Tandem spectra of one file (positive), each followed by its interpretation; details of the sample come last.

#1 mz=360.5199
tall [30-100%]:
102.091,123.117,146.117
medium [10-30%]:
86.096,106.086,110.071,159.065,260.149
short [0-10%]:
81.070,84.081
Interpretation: Small ions: 146.117 C7H16NO2+, 123.117 C9H15+, 110.071 C5H8N3+, 106.086 C4H12NO2+, 102.091 C5H12NO+, 86.096 C5H12N+, 84.081 C5H10N+, 81.070 C6H9+. Often a marker: 110.071 (histidine immonium); isomers are possible. Formula: undetermined. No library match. Retention 113 s.

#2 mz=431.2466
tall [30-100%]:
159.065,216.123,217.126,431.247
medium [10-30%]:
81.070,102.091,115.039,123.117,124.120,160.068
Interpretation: Ion formula probably C21H36NO8+. The selected precursor is its M+1 isotope peak. Estimated probability 0.85. Retention 144 s.

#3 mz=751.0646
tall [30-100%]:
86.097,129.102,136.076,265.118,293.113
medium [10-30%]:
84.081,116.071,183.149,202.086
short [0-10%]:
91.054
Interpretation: Small ions: 136.076 C8H10NO+, 129.102 C6H13N2O+, 116.071 C5H10NO2+, 91.054 C7H7+, 86.097 C5H12N+, 84.081 C5H10N+. Often a marker: 136.076 (tyrosine immonium), 86.097 (leucine or isoleucine immonium); isomers are possible. Formula: undetermined. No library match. Retention 186 s.

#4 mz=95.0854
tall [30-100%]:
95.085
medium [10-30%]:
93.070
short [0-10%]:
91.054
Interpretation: The ion is C7H11+. Retention 224 s.

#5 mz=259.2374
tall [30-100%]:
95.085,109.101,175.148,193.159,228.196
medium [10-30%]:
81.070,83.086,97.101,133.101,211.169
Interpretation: Precursor loses CH5N to 228.196. Small ions: 97.101 C7H13+, 83.086 C6H11+. Candidate ion formulas, none certain: C14H31N2O2+ (71% of fragment height). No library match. Retention 225 s.

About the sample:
Sample origin: Homo sapiens
Instrument: Q Exactive
Study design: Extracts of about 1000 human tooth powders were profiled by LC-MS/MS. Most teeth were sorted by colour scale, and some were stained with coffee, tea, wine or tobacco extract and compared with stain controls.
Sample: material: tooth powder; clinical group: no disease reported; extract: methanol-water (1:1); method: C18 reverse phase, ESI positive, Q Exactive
Study: phase2 1000 teeth
